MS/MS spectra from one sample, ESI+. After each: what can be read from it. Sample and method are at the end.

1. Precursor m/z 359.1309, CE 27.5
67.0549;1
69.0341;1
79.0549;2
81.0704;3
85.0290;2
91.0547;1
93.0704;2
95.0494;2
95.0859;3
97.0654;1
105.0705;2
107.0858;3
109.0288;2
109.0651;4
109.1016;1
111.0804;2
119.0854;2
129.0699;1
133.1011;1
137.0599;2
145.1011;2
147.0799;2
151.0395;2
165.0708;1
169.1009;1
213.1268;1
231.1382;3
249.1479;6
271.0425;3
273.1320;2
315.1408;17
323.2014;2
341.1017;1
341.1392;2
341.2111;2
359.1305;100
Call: Ion C14H24NaO9+, likely [M+Na]+ of C14H24O9; structure open. Estimated probability 0.78.
Peak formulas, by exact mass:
m/z 359.1305 precursor
m/z 315.1408 C13H24NaO7+ (loss of CO2)
m/z 273.1320 C11H22NaO6+ (loss of C3H2O3)
m/z 271.0425 C9H12NaO8+ (loss of C5H12O)
m/z 169.1009 C13H13+ (loss of CH11NaO9)
m/z 165.0708 C13H9+ (loss of CH15NaO9)
m/z 151.0395 C8H7O3+
m/z 147.0799 C10H11O+
m/z 145.1011 C11H13+
m/z 137.0599 C8H9O2+
m/z 133.1011 C10H13+
m/z 129.0699 C10H9+
m/z 119.0854 C9H11+
m/z 111.0804 C7H11O+
m/z 109.1016 C8H13+
m/z 109.0651 C7H9O+
m/z 109.0288 C6H5O2+
m/z 107.0858 C8H11+
m/z 105.0705 C8H9+
m/z 97.0654 C6H9O+
m/z 95.0859 C7H11+
m/z 95.0494 C6H7O+
m/z 93.0704 C7H9+
m/z 91.0547 C7H7+
m/z 85.0290 C4H5O2+
m/z 81.0704 C6H9+
m/z 79.0549 C6H7+
m/z 69.0341 C4H5O+
m/z 67.0549 C5H7+

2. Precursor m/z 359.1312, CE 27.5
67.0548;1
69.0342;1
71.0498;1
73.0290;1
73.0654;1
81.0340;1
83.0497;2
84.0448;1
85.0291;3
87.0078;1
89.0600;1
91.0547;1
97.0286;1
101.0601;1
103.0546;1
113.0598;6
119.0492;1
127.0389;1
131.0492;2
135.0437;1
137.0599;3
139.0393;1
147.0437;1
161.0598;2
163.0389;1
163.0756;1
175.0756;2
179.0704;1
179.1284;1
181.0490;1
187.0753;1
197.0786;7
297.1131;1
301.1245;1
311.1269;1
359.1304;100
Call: Neutral losses: C6H10O5 to 197.0786. Small ions: 139.0393 C7H7O3+, 127.0389 C6H7O3+, 113.0598 C6H9O2+, 103.0546 C8H7+, 101.0601 C5H9O2+, 97.0286 C5H5O2+, 91.0547 C7H7+, 89.0600 C4H9O2+, 87.0078 C3H3O3+, 85.0291 C4H5O2+, 84.0448 C4H6NO+, 83.0497 C5H7O+, 81.0340 C5H5O+, 73.0654 C4H9O+, 73.0290 C3H5O2+, 71.0498 C4H7O+, 69.0342 C4H5O+, 67.0548 C5H7+. Often a marker: 91.0547 (benzyl or tropylium); isomers are possible. Formula: undetermined. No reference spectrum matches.

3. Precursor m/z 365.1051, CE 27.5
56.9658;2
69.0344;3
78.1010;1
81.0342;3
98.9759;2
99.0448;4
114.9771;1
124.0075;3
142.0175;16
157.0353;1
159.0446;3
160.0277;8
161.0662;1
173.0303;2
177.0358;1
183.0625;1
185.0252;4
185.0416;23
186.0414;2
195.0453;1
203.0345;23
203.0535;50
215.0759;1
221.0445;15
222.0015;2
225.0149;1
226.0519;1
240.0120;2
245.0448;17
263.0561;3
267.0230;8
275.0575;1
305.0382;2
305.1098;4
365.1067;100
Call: Best ion formula, uncertain: C12H22NaO11+. Estimated probability 0.87.
Peak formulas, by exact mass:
m/z 365.1067 precursor
m/z 221.0445 C11H9O5+ (loss of CH13NaO6)
m/z 203.0535 C6H12NaO6+ (loss of C6H10O5)
m/z 185.0416 C6H10NaO5+ (loss of C6H12O6)
m/z 159.0446 C10H7O2+
m/z 99.0448 C5H7O2+
m/z 81.0342 C5H5O+
m/z 69.0344 C4H5O+

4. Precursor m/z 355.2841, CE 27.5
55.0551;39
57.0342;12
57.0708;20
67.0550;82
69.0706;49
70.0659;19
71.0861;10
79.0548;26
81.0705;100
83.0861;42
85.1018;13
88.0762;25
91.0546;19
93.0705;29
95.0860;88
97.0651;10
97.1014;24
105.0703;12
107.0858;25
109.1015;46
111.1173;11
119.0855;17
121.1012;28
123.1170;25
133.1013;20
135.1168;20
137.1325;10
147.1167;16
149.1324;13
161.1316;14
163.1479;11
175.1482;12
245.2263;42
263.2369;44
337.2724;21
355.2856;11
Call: Small ions: 163.1479 C12H19+, 149.1324 C11H17+, 147.1167 C11H15+, 137.1325 C10H17+, 135.1168 C10H15+, 133.1013 C10H13+, 123.1170 C9H15+, 121.1012 C9H13+, 119.0855 C9H11+, 111.1173 C8H15+, 109.1015 C8H13+, 107.0858 C8H11+, 105.0703 C8H9+, 97.1014 C7H13+, 97.0651 C6H9O+, 95.0860 C7H11+, 93.0705 C7H9+, 91.0546 C7H7+, 88.0762 C4H10NO+, 85.1018 C6H13+, 83.0861 C6H11+, 81.0705 C6H9+, 79.0548 C6H7+, 71.0861 C5H11+, 69.0706 C5H9+, 67.0550 C5H7+, 57.0342 C3H5O+. Often a marker: 91.0546 (benzyl or tropylium); isomers are possible. Formula: undetermined. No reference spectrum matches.

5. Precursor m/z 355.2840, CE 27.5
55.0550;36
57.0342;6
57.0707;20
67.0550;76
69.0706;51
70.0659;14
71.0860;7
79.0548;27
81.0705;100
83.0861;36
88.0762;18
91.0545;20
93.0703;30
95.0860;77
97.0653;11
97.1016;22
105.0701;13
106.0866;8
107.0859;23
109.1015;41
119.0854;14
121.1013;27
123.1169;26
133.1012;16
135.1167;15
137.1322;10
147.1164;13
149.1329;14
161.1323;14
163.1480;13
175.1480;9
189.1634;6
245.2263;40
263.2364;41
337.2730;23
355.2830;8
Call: Neutral losses: H2O to 337.2730. Small ions: 163.1480 C12H19+, 149.1329 C11H17+, 147.1164 C11H15+, 137.1322 C10H17+, 135.1167 C10H15+, 133.1012 C10H13+, 123.1169 C9H15+, 121.1013 C9H13+, 119.0854 C9H11+, 109.1015 C8H13+, 107.0859 C8H11+, 106.0866 C4H12NO2+, 105.0701 C8H9+, 97.1016 C7H13+, 97.0653 C6H9O+, 95.0860 C7H11+, 93.0703 C7H9+, 91.0545 C7H7+, 88.0762 C4H10NO+, 83.0861 C6H11+, 81.0705 C6H9+, 79.0548 C6H7+, 71.0860 C5H11+, 69.0706 C5H9+, 67.0550 C5H7+. Often a marker: 91.0545 (benzyl or tropylium); isomers are possible. Formula: undetermined. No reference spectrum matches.

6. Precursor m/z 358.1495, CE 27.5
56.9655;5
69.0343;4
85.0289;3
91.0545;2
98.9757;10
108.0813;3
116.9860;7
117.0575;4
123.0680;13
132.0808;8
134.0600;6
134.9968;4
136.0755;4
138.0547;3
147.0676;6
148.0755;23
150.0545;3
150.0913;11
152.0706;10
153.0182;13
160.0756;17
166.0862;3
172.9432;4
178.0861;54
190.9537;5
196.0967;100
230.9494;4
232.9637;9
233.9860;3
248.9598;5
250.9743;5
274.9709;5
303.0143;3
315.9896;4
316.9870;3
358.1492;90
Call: Ion C16H24NO8+, likely [M+H]+ of C16H23NO8; structure open. Estimated probability 0.88.
Peak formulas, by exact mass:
m/z 358.1492 precursor
m/z 196.0967 C10H14NO3+ (loss of C6H10O5)
m/z 178.0861 C10H12NO2+ (loss of C6H12O6)
m/z 160.0756 C10H10NO+ (loss of C6H14O7)
m/z 153.0182 C7H5O4+
m/z 152.0706 C8H10NO2+
m/z 150.0913 C9H12NO+
m/z 148.0755 C9H10NO+
m/z 136.0755 C8H10NO+
m/z 134.0600 C8H8NO+
m/z 132.0808 C9H10N+
m/z 123.0680 C7H9NO+•

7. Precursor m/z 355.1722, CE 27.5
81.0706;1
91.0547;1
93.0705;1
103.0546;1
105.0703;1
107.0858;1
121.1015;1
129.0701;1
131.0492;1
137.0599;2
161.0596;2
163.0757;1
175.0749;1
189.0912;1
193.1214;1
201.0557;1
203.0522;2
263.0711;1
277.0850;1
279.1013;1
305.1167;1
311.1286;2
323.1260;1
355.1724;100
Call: Small ions: 129.0701 C10H9+, 121.1015 C9H13+, 107.0858 C8H11+, 105.0703 C8H9+, 103.0546 C8H7+, 93.0705 C7H9+, 91.0547 C7H7+, 81.0706 C6H9+. Often a marker: 91.0547 (benzyl or tropylium); isomers are possible. Formula: undetermined. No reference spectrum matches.

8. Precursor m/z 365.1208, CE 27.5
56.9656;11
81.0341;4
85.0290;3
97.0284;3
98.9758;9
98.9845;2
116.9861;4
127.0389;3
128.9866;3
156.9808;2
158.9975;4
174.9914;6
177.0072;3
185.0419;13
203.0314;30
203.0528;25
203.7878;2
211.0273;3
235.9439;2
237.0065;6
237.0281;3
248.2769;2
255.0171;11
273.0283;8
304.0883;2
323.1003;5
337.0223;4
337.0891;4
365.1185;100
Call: Neutral losses: C2H4 to 337.0891. Small ions: 127.0389 C6H7O3+, 97.0284 C5H5O2+, 85.0290 C4H5O2+, 81.0341 C5H5O+. Formula: undetermined. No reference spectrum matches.

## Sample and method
Study organism: Stachyurus yunnanensis
Mass spectrometer: Q Exactive
Dataset: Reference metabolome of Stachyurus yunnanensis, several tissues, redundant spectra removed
